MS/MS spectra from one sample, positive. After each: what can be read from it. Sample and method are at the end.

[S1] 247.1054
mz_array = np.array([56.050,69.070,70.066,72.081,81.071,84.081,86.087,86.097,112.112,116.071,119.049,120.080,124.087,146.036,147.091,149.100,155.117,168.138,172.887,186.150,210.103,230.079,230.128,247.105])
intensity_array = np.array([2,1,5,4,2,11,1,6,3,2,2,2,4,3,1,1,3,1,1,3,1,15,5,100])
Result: Likely formula C11H16N2O3 ([M+Na]+, ion C11H16N2NaO3+). This ion alone may not settle the call. Estimated probability 0.80. Eluted at 162 s.
Assigned peaks: 247.105 C11H16N2NaO3+ precursor; 230.079 C11H13NNaO3+ (loss of NH3); 155.117 C8H15N2O+ (loss of C3HNaO2); 147.091 C9H11N2+; 146.036 C9H6O2+•; 120.080 C8H10N+; 119.049 C8H7O+; 116.071 C5H10NO2+; 112.112 C7H14N+; 86.097 C5H12N+; 84.081 C5H10N+; 81.071 C6H9+; 72.081 C4H10N+; 70.066 C4H8N+; 69.070 C5H9+; 56.050 C3H6N+

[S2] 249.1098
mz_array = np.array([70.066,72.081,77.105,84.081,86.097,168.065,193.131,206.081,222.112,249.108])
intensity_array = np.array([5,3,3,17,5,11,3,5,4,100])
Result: Fragments with one fitting formula: 86.097 C5H12N+, 84.081 C5H10N+, 72.081 C4H10N+, 70.066 C4H8N+. Eluted at 162 s.

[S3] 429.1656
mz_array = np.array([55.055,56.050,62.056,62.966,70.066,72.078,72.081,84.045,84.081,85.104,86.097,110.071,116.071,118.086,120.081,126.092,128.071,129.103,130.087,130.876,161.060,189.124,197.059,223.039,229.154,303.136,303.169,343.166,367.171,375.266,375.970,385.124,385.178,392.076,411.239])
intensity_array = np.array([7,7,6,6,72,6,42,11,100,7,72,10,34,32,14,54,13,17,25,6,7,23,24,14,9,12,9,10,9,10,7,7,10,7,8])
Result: Neutral losses: CO2 to 385.178. Formula candidates: C22H25N2O7+ 0.68. Top candidate: [M+H]+ of C22H24N2O7. If C22H25N2O7+: main product ions: 385.178 C21H25N2O5+, 343.166 C19H23N2O4+, 197.059 C13H9O2+, 189.124 C8H17N2O3+, 161.060 C10H9O2+, 130.087 C6H12NO2+, 129.103 C6H13N2O+, 128.071 C6H10NO2+, 126.092 C7H12NO+, 120.081 C8H10N+, 118.086 C5H12NO2+, 116.071 C5H10NO2+, 86.097 C5H12N+, 84.081 C5H10N+, 84.045 C4H6NO+, 72.081 C4H10N+, 70.066 C4H8N+, 56.050 C3H6N+, 55.055 C4H7+. Eluted at 165 s.

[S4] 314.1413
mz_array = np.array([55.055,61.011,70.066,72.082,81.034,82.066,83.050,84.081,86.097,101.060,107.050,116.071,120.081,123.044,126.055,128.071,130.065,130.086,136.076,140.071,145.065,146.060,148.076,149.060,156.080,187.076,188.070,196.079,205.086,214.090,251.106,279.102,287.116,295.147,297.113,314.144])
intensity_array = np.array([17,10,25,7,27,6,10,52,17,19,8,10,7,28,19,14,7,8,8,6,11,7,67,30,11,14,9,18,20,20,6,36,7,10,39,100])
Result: Ion formula probably C15H24NO4S+. This scan alone may not settle the call. Estimated probability 0.79. Eluted at 160 s.
Assigned peaks: 314.144 C15H24NO4S+ precursor; 214.090 C10H16NO2S+; 205.086 C12H13O3+; 196.079 C10H14NOS+; 187.076 C12H11O2+; 156.080 C11H10N+; 149.060 C9H9O2+; 148.076 C9H10NO+; 146.060 C9H8NO+; 145.065 C10H9O+; 140.071 C7H10NO2+; 136.076 C8H10NO+; 130.086 C6H12NO2+; 130.065 C9H8N+; 128.071 C6H10NO2+; 126.055 C6H8NO2+; 123.044 C7H7O2+; 120.081 C8H10N+; 116.071 C5H10NO2+; 107.050 C7H7O+; 101.060 C5H9O2+; 86.097 C5H12N+; 84.081 C5H10N+; 83.050 C5H7O+; 82.066 C5H8N+; 81.034 C5H5O+; 72.082 C4H10N+; 70.066 C4H8N+; 61.011 C2H5S+; 55.055 C4H7+

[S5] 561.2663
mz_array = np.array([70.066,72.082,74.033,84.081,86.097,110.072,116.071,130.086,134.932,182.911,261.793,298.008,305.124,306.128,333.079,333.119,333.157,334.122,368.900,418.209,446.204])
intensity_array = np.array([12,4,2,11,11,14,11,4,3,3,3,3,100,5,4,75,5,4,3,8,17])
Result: Fragments with one fitting formula: 116.071 C5H10NO2+, 110.072 C5H8N3+, 86.097 C5H12N+, 84.081 C5H10N+, 70.066 C4H8N+. Eluted at 167 s.

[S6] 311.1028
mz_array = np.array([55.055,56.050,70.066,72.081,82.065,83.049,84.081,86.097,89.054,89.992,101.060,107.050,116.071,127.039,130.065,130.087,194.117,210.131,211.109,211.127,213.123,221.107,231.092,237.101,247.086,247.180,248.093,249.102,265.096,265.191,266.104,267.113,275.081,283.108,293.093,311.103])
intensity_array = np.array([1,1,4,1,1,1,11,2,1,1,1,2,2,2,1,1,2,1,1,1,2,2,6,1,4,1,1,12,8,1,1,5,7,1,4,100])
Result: Neutral losses: H2O to 293.093, CO2 to 267.113. Fragments with one fitting formula: 130.087 C6H12NO2+, 130.065 C9H8N+, 127.039 C6H7O3+, 116.071 C5H10NO2+, 107.050 C7H7O+, 101.060 C5H9O2+, 86.097 C5H12N+, 84.081 C5H10N+, 83.049 C5H7O+, 82.065 C5H8N+, 72.081 C4H10N+, 70.066 C4H8N+, 55.055 C4H7+. Eluted at 166 s.

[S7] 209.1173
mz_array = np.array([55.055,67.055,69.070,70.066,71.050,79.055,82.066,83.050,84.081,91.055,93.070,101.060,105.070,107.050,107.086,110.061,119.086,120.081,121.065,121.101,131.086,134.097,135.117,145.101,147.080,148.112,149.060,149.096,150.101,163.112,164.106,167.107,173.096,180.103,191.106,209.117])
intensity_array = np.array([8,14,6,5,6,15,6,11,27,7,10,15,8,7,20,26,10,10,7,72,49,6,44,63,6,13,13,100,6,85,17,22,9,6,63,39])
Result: Neutral losses: H2O to 191.106, CH2O2 to 163.112, C2H4O2 to 149.096, CH2O2 + H2O to 145.101. Fragments with one fitting formula: 149.096 C10H13O+, 148.112 C10H14N+, 145.101 C11H13+, 135.117 C10H15+, 134.097 C9H12N+, 131.086 C10H11+, 121.101 C9H13+, 121.065 C8H9O+, 119.086 C9H11+, 107.086 C8H11+, 107.050 C7H7O+, 105.070 C8H9+, 101.060 C5H9O2+, 93.070 C7H9+, 91.055 C7H7+, 84.081 C5H10N+, 83.050 C5H7O+, 79.055 C6H7+, 69.070 C5H9+, 67.055 C5H7+. Eluted at 159 s.

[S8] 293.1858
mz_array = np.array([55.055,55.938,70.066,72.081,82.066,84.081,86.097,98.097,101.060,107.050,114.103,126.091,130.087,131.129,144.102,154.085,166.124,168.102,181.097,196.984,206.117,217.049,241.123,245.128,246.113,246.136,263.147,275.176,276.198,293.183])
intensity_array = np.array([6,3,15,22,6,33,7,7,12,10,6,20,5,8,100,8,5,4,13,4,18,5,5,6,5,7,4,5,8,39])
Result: Ion formula probably C16H25N2O3+. The call may need more than this one scan. Estimated probability 0.53. Eluted at 166 s.
Assigned peaks: 275.176 C16H23N2O2+ (loss of H2O); 206.117 C12H16NO2+ (loss of C4H9NO); 181.097 C9H13N2O2+; 168.102 C9H14NO2+; 144.102 C7H14NO2+; 130.087 C6H12NO2+; 126.091 C7H12NO+; 107.050 C7H7O+; 101.060 C5H9O2+; 98.097 C6H12N+; 86.097 C5H12N+; 84.081 C5H10N+; 82.066 C5H8N+; 72.081 C4H10N+; 70.066 C4H8N+; 55.055 C4H7+

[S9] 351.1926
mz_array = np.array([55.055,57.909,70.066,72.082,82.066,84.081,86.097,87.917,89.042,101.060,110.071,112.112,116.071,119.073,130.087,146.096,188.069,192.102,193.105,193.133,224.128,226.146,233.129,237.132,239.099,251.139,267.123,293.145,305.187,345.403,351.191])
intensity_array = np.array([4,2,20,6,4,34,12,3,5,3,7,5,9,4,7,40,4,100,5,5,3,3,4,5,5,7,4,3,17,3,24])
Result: Likely formula C18H26N2O5 ([M+H]+, ion C18H27N2O5+). Estimated probability 0.85. Eluted at 165 s.
Assigned peaks: 351.191 C18H27N2O5+ precursor; 305.187 C17H25N2O3+ (loss of CH2O2); 251.139 C13H19N2O3+; 233.129 C13H17N2O2+; 193.133 C11H17N2O+; 192.102 C11H14NO2+; 146.096 C10H12N+; 130.087 C6H12NO2+; 116.071 C5H10NO2+; 112.112 C7H14N+; 86.097 C5H12N+; 84.081 C5H10N+; 72.082 C4H10N+; 70.066 C4H8N+
Structure candidates for C18H26N2O5 [M+H]+, most likely first: CC(C)CC(NC(=O)C(C)NC(Cc1ccccc1)C(=O)O)C(=O)O (in silico) (0.09); CCC(C)C(NC(=O)C(C)NC(Cc1ccccc1)C(=O)O)C(=O)O (in silico) (0.03); something else (0.88)

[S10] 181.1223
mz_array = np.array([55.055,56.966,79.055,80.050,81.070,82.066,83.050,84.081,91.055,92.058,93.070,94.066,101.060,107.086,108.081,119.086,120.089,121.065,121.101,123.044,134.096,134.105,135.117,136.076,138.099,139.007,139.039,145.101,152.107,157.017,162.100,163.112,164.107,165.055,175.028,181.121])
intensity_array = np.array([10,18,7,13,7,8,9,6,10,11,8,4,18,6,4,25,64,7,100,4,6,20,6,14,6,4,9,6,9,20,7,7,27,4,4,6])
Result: Likely formula C11H16O2 ([M+H]+, ion C11H17O2+). Eluted at 161 s.

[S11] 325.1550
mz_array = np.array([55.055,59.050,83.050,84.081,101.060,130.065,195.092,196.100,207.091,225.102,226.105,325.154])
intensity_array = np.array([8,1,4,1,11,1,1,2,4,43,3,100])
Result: Formula candidates: C19H21N2O3+ 0.82. Top candidate: [M+H]+ of C19H20N2O3. If C19H21N2O3+: fragment formulas: 225.102 C14H13N2O+, 207.091 C14H11N2+, 101.060 C5H9O2+, 83.050 C5H7O+, 55.055 C4H7+. Eluted at 162 s.

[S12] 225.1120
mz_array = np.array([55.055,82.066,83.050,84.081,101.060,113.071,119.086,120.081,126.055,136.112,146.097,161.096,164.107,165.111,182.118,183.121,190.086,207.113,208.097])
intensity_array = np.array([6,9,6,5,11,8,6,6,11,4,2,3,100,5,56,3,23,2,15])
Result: The ion is C12H17O4+. This ion alone may not settle the call. Some main peaks are unassigned, so the spectrum may be mixed. Eluted at 163 s.

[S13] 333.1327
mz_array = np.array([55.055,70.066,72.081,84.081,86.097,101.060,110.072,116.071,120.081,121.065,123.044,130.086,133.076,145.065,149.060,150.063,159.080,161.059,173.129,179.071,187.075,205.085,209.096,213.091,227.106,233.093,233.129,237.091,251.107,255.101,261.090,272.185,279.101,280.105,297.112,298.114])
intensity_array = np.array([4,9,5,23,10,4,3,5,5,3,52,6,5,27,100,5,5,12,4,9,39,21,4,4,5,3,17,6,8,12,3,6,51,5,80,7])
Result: Neutral losses: 2 H2O to 297.112, 3 H2O to 279.101, C6H10O4 to 187.075. Fragments with one fitting formula: 123.044 C7H7O2+, 86.097 C5H12N+, 84.081 C5H10N+, 70.066 C4H8N+. Eluted at 160 s.

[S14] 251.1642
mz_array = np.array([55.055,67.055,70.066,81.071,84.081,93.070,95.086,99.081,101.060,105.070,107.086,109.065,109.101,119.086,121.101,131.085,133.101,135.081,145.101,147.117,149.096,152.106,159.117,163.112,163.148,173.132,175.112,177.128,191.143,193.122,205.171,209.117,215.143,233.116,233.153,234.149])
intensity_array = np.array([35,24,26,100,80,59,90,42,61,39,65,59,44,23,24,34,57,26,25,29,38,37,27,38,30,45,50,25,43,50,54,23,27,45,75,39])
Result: Neutral losses: H2O to 233.153, 2 H2O to 215.143, C2H4O2 to 191.143. Fragments with one fitting formula: 173.132 C13H17+, 163.148 C12H19+, 163.112 C11H15O+, 159.117 C12H15+, 149.096 C10H13O+, 147.117 C11H15+, 145.101 C11H13+, 135.081 C9H11O+, 133.101 C10H13+, 131.085 C10H11+, 121.101 C9H13+, 119.086 C9H11+, 109.101 C8H13+, 109.065 C7H9O+, 107.086 C8H11+, 105.070 C8H9+, 101.060 C5H9O2+, 99.081 C6H11O+, 95.086 C7H11+, 93.070 C7H9+, 84.081 C5H10N+, 81.071 C6H9+, 70.066 C4H8N+, 67.055 C5H7+, 55.055 C4H7+. Eluted at 166 s.

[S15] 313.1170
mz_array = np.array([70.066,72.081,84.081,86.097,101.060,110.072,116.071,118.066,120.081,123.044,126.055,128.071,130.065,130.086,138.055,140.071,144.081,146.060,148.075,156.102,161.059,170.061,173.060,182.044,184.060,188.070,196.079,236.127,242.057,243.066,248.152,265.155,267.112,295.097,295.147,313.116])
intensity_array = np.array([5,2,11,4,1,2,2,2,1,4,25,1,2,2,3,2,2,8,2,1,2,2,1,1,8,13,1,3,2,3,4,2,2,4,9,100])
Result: Fragments with one fitting formula: 156.102 C8H14NO2+, 144.081 C10H10N+, 140.071 C7H10NO2+, 138.055 C7H8NO2+, 130.065 C9H8N+, 126.055 C6H8NO2+, 123.044 C7H7O2+, 120.081 C8H10N+, 118.066 C8H8N+, 116.071 C5H10NO2+, 110.072 C5H8N3+, 101.060 C5H9O2+, 86.097 C5H12N+, 84.081 C5H10N+, 72.081 C4H10N+, 70.066 C4H8N+. Formula candidates: C17H17N2O4+ 0.30; C12H18ClN6O2+ 0.19; C9H21N4O6S+ 0.09. Eluted at 161 s.

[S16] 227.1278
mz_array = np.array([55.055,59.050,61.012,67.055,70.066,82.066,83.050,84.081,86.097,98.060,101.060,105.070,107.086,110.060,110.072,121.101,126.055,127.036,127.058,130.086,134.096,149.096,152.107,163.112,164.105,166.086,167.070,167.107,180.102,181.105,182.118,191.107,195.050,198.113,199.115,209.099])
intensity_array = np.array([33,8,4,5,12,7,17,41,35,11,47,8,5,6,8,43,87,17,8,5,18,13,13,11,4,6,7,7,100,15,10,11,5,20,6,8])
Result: Neutral losses: 2 H2O to 191.107, CH2O2 + H2O to 163.112. Fragments with one fitting formula: 167.107 C10H15O2+, 149.096 C10H13O+, 134.096 C9H12N+, 121.101 C9H13+, 105.070 C8H9+, 101.060 C5H9O2+, 86.097 C5H12N+, 84.081 C5H10N+, 83.050 C5H7O+, 82.066 C5H8N+, 70.066 C4H8N+, 67.055 C5H7+, 59.050 C3H7O+. Eluted at 160 s.

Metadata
Source: Rattus norvegicus
Instrument: Q Exactive
Preparation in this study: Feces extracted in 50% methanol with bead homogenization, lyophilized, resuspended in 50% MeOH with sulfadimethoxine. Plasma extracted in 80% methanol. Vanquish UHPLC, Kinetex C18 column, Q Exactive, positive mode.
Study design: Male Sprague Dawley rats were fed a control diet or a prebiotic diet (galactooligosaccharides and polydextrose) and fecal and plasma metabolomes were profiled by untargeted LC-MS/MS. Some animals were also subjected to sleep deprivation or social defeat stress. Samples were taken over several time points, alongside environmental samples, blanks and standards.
Sample: latitude and longitude as deposited: 42.06 N, 87.67 W; extract: methanol-water methanol-water (1:1); method: C18 reverse phase, positive mode, Q Exactive; treatment: control diet; strain: Sprague Dawley; time: time point 1; material: feces
Study: ONR Primary - Stool and Plasma
Keywords: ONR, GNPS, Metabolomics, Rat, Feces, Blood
